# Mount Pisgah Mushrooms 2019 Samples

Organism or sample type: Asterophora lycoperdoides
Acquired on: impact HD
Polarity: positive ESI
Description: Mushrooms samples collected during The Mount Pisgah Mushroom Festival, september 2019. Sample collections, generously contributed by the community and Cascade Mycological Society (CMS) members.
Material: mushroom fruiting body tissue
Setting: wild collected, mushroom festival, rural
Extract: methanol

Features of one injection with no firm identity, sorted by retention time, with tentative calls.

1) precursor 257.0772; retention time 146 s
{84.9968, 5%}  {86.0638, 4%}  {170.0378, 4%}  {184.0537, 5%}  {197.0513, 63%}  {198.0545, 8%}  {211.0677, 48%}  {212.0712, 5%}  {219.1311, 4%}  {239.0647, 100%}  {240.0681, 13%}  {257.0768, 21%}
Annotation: Reads as calcium adduct ion (CaC10H19NO2S+).

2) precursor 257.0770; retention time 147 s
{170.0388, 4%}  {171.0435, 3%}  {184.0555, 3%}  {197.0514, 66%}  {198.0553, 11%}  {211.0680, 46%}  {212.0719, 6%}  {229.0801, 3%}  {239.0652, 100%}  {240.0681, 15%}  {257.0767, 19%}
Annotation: Reads as calcium adduct ion (CaC10H19NO2S+).

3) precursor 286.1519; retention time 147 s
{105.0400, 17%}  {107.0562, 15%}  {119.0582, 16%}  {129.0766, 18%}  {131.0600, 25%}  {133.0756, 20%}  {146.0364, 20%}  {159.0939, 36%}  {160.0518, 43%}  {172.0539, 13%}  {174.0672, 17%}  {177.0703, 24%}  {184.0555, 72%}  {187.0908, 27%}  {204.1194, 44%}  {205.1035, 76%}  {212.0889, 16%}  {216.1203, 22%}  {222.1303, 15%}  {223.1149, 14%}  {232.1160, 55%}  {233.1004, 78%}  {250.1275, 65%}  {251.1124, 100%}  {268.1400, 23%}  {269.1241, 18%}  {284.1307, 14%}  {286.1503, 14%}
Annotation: Precursor loses NH3 to 269.1241, H2O to 268.1400. Low-mass fragments fit 133.0756 C8H9N2+, 131.0600 C8H7N2+. Formula: undetermined. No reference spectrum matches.

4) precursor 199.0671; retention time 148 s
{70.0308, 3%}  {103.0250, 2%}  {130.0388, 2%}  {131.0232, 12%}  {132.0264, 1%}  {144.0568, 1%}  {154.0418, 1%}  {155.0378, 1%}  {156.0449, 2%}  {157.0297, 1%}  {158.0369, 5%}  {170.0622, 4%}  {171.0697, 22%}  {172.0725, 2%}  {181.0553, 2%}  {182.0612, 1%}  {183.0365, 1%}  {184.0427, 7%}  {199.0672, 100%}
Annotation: Reads as calcium adduct ion (CaC11H13N+).

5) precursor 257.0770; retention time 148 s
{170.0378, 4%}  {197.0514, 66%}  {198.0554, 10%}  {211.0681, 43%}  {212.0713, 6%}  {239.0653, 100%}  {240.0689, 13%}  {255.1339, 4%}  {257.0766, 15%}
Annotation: Reads as calcium adduct ion (CaC10H19NO2S+).

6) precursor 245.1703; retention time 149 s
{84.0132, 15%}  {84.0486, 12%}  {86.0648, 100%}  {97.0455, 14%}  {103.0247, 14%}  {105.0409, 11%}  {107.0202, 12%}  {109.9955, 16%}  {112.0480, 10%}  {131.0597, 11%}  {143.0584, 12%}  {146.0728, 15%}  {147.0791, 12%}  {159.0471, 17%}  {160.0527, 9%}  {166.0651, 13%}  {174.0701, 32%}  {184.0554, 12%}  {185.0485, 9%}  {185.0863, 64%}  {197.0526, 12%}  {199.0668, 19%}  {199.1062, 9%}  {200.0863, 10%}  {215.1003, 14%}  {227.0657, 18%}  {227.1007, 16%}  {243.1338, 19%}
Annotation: Formula: undetermined. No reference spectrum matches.

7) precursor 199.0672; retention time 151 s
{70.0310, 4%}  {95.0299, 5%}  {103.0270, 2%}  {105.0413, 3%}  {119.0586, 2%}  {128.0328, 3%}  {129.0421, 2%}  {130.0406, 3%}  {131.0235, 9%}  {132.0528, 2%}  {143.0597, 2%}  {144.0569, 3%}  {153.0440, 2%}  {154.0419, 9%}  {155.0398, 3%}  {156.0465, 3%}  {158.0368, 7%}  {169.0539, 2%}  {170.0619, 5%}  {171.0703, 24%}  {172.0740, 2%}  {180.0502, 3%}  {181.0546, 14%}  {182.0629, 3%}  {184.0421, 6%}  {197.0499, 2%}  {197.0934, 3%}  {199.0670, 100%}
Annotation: Reads as calcium adduct ion (CaC11H13N+).

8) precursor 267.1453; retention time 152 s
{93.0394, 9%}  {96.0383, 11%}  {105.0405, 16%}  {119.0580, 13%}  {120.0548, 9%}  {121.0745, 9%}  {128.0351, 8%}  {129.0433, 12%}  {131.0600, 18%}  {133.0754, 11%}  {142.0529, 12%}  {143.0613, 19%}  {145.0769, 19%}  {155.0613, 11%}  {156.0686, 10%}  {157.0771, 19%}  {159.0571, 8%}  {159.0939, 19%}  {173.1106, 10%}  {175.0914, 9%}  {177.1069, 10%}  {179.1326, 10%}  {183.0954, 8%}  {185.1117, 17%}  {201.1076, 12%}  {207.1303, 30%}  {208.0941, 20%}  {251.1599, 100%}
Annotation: Low-mass fragments fit 133.0754 C8H9N2+, 131.0600 C8H7N2+, 128.0351 C5H6NO3+, 120.0548 C6H6N3+. Formula: undetermined. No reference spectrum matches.

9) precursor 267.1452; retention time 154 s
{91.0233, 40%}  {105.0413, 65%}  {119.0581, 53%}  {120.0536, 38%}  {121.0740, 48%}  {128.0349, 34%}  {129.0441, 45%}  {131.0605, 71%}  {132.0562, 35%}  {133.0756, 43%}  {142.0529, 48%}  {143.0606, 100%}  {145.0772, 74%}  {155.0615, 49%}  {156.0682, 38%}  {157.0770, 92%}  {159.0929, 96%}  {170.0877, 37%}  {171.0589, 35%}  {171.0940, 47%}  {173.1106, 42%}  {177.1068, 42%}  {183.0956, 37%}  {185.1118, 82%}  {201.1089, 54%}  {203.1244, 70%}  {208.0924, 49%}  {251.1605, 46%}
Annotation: Low-mass fragments fit 143.0606 C9H7N2+, 133.0756 C8H9N2+, 131.0605 C8H7N2+, 129.0441 C8H5N2+, 128.0349 C5H6NO3+. Formula: undetermined. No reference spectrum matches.

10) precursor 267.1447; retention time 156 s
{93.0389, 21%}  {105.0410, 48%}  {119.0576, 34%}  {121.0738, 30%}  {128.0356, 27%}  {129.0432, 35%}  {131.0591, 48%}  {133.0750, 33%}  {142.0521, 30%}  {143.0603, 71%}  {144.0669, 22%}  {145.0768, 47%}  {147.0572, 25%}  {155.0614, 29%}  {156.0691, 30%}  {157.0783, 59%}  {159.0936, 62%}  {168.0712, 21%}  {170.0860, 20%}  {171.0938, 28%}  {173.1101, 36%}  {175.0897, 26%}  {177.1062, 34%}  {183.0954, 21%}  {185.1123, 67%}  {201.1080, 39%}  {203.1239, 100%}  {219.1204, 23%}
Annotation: Formula: undetermined. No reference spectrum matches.

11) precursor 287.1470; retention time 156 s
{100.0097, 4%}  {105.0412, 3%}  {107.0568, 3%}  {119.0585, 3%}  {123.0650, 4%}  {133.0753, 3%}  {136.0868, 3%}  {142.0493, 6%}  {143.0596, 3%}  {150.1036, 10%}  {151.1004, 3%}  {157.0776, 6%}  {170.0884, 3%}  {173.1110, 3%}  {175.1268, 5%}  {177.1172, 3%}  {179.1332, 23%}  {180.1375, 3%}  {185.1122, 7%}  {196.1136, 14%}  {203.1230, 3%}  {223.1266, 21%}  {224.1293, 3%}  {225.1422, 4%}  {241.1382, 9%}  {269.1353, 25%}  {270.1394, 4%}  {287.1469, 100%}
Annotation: Precursor loses H2O to 269.1353. Low-mass fragments fit 136.0868 C7H10N3+, 133.0753 C8H9N2+. Formula: undetermined. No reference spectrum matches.

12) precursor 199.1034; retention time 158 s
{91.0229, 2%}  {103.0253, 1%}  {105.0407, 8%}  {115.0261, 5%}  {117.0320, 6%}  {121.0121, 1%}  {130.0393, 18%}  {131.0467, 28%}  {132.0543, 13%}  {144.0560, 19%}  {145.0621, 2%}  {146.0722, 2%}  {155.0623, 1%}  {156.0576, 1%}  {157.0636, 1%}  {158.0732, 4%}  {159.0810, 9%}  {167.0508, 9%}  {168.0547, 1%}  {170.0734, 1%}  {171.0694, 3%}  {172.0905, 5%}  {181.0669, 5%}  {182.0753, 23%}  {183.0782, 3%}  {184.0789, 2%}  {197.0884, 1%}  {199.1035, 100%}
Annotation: Precursor loses NH3 to 182.0753. Formula: undetermined. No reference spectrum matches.

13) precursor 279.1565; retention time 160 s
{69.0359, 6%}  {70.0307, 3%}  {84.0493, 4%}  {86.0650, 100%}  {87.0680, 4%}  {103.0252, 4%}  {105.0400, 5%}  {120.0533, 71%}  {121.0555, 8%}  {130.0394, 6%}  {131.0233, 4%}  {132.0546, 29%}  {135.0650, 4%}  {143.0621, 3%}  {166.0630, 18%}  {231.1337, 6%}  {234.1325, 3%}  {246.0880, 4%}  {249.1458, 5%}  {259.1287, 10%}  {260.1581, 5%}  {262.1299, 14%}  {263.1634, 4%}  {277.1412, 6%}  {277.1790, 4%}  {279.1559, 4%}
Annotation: Precursor loses NH3 to 262.1299. Low-mass fragments fit 130.0394 C7H4N3+. Formula: undetermined. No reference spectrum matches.

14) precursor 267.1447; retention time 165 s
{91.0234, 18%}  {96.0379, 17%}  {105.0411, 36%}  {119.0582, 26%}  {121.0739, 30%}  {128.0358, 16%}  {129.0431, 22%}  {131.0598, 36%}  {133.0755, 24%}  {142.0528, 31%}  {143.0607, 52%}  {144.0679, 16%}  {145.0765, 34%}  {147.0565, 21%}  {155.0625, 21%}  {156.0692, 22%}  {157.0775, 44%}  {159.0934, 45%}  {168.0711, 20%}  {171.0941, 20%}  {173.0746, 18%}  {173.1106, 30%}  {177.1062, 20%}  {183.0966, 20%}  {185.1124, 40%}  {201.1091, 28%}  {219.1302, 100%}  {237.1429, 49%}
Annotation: Low-mass fragments fit 145.0765 C9H9N2+, 133.0755 C8H9N2+, 131.0598 C8H7N2+. Formula: undetermined. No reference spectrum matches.

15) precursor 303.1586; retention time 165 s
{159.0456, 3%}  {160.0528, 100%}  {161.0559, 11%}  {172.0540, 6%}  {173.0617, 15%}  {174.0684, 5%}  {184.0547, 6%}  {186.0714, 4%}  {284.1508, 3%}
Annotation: Ranked ion formulas (unconfirmed): C12H24N4O3P+, score 0.15. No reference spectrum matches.

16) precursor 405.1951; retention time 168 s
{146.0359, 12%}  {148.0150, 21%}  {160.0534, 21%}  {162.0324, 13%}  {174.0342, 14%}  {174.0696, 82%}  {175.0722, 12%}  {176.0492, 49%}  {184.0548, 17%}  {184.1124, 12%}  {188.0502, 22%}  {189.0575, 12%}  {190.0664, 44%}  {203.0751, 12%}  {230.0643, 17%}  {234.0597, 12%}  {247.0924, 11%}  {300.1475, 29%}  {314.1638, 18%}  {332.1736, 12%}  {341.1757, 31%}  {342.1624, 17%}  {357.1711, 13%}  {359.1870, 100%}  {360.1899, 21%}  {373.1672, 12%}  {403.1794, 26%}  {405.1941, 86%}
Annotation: Precursor loses CH4O to 373.1672. Ranked ion formulas (unconfirmed): C20H26FN4O4+, score 0.59. The first would be C20H25FN4O4 as [M+H]+. Under C20H26FN4O4+: fragments: 359.1870 C19H24FN4O2+, 190.0664 C11H9FNO+. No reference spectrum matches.

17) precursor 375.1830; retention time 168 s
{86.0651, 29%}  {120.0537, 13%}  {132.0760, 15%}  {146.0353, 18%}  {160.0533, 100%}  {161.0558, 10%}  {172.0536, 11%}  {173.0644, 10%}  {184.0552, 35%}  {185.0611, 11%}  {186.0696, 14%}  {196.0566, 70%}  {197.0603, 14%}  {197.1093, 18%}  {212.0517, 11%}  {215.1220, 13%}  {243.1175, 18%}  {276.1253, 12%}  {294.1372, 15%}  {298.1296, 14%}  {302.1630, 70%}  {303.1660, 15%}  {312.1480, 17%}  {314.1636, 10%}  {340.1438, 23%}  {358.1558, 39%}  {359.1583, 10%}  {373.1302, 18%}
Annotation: Precursor loses NH3 to 358.1558, H2O + NH3 to 340.1438. Formula: undetermined. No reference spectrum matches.

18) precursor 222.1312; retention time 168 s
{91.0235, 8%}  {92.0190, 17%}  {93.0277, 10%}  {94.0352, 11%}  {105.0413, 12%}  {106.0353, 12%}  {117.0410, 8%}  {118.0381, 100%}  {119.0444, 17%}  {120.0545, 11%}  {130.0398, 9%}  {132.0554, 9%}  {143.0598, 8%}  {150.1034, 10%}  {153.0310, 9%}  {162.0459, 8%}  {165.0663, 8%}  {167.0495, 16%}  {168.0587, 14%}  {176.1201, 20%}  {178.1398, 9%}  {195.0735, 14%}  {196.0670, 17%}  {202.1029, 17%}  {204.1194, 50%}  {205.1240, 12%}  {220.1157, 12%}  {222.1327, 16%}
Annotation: Precursor loses H2O to 204.1194. Formula: undetermined. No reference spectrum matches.

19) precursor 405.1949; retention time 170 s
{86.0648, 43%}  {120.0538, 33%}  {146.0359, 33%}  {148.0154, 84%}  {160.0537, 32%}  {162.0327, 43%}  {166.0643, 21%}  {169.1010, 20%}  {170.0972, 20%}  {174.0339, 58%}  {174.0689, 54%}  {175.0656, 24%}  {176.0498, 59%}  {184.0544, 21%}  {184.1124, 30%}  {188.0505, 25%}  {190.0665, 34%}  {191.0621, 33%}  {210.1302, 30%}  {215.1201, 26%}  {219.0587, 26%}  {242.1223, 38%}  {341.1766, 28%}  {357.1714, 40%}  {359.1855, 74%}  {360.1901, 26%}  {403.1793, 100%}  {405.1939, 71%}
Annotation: Precursor loses CH2O2 + H2O to 341.1766. Low-mass fragments fit 170.0972 C12H12N+, 169.1010 C13H13+. Formula: undetermined. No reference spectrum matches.
